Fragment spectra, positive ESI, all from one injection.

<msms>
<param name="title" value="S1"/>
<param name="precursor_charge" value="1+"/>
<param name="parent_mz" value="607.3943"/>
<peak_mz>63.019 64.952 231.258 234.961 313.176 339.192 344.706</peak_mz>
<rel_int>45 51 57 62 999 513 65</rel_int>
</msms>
Tentative formulas, best first: C31H56N2NaO8+, score 0.13. Retention time: 9.2 min.

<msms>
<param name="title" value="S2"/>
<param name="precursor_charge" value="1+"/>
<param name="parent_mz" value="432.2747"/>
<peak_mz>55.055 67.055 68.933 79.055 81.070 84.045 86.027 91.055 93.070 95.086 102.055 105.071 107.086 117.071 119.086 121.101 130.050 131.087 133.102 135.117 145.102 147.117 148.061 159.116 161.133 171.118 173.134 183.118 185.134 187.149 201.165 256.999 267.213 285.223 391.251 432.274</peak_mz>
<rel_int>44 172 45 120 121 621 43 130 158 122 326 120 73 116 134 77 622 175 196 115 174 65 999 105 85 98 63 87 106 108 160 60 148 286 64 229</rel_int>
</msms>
Probably FA 20:5 amide of glutamic acid, C25H37NO5, as [M+H]+. (p = 0.71). Retention time: 9.5 min.
Peak formulas, by exact mass: 55.055 C4H7+; 67.055 C5H7+; 79.055 C6H7+; 81.070 C6H9+; 84.045 C4H6NO+; 91.055 C7H7+; 93.070 C7H9+; 95.086 C7H11+; 102.055 C4H8NO2+; 105.071 C8H9+; 107.086 C8H11+; 117.071 C9H9+; 119.086 C9H11+; 121.101 C9H13+; 130.050 C5H8NO3+; 131.087 C10H11+; 133.102 C10H13+; 135.117 C10H15+; 145.102 C11H13+; 147.117 C11H15+; 148.061 C5H10NO4+; 159.116 C12H15+; 161.133 C12H17+; 171.118 C13H15+; 173.134 C13H17+; 183.118 C14H15+; 187.149 C14H19+; 201.165 C15H21+; 267.213 C20H27+; 285.223 C20H29O+; 391.251 C23H35O5+ (loss of C2H3N); 432.274 C25H38NO5+ precursor

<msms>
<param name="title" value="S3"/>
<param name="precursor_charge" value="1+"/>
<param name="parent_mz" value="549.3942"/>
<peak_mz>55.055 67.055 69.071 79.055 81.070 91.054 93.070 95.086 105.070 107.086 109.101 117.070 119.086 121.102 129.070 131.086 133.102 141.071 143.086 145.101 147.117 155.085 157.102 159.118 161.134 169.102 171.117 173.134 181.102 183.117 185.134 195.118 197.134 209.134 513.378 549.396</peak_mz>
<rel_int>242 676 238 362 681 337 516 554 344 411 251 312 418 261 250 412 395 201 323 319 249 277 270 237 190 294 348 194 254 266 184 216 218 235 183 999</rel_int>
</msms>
Tentative formulas, best first: C36H53O4+, score 0.58; C28H57N2O6S+, score 0.31; C29H58O7P+, score 0.09. Under C36H53O4+: main product ions: 209.134 C16H17+, 197.134 C15H17+, 195.118 C15H15+, 185.134 C14H17+, 183.117 C14H15+, 181.102 C14H13+, 171.117 C13H15+, 169.102 C13H13+, 161.134 C12H17+, 159.118 C12H15+, 157.102 C12H13+, 155.085 C12H11+, 147.117 C11H15+, 145.101 C11H13+, 143.086 C11H11+, 141.071 C11H9+, 133.102 C10H13+, 131.086 C10H11+, 129.070 C10H9+, 121.102 C9H13+, 119.086 C9H11+, 117.070 C9H9+, 109.101 C8H13+, 107.086 C8H11+, 105.070 C8H9+, 95.086 C7H11+, 93.070 C7H9+, 91.054 C7H7+, 81.070 C6H9+, 79.055 C6H7+, 69.071 C5H9+, 67.055 C5H7+, 55.055 C4H7+. Retention time: 8.9 min.

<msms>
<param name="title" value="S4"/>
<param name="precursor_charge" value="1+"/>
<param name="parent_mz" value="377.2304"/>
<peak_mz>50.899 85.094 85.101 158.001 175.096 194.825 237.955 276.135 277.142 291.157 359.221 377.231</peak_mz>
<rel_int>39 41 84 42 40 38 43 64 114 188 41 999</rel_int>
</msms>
Best ion formula, uncertain: C20H34NaO5+. (p = 0.80). Retention time: 9.0 min.
Peak formulas, by exact mass: 85.101 C6H13+; 276.135 C14H21NaO4+•; 277.142 C14H22NaO4+; 291.157 C15H24NaO4+ (loss of C5H10O); 359.221 C20H32NaO4+ (loss of H2O); 377.231 C20H34NaO5+ precursor

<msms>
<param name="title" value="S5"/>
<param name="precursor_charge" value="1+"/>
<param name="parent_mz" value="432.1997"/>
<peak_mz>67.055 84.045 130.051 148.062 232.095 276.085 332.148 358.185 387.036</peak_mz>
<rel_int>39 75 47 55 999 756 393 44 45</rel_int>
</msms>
Best ion formula, uncertain: C21H31NNaO7+. (p = 0.84). Retention time: 9.4 min.
Peak formulas, by exact mass: 84.045 C4H6NO+; 130.051 C5H8NO3+; 232.095 C11H15NNaO3+; 276.085 C12H15NNaO5+

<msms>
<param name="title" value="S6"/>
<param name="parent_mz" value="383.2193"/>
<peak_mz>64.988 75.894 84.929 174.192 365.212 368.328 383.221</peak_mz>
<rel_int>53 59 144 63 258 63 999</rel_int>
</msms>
Best ion formula, uncertain: C22H32NaO4+. Retention time: 8.5 min.

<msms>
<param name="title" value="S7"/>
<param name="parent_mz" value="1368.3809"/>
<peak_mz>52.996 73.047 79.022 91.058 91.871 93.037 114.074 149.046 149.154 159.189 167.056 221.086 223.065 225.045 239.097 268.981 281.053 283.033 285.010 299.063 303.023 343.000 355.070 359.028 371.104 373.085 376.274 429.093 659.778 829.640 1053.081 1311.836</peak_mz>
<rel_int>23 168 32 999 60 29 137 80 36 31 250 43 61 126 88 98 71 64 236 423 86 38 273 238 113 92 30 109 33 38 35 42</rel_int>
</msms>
Reads as siloxane background ion. (p = 0.95). Retention time: 10.9 min.

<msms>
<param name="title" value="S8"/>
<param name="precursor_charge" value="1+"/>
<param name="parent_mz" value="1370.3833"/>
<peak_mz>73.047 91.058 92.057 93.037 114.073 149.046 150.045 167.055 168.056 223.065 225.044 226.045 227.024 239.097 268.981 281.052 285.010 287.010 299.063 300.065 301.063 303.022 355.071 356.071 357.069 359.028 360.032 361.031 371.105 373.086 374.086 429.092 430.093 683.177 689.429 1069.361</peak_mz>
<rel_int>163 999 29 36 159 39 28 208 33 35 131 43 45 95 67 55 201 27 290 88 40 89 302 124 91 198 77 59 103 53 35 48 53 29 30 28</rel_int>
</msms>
Reads as siloxane background ion. (p = 0.95). Retention time: 11.1 min.

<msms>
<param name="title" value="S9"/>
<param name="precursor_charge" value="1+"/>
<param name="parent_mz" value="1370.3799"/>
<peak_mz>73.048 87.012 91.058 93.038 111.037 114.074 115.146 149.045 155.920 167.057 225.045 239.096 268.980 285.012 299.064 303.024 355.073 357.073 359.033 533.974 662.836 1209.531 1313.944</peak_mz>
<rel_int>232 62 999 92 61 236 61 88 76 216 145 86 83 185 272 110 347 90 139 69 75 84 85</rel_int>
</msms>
Reads as siloxane background ion. (p = 0.95). Retention time: 10.2 min.

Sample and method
Organism or sample type: Cyanobacteria
Acquired on: Q Exactive
Preparation in this study: Crude extract and SPE fractions of cyanobacterium; C18 Kinetex 100 x 2.1 mm 1.6 um column; Q Exactive positive mode data-dependent MS2 with varying top-N; 5 uL injection.
Study design: Extracts and fractions of a cyanobacterium (strain 2286) were analysed by LC-MS/MS on a Q Exactive to benchmark data-dependent acquisition settings. Runs include crude extract, SPE fractions, and solvent blanks.
Method: Q Exactive positive, data-dependent top 4
Study: Cyanobacteria 2286 metabolomics on Q Exactive
Repository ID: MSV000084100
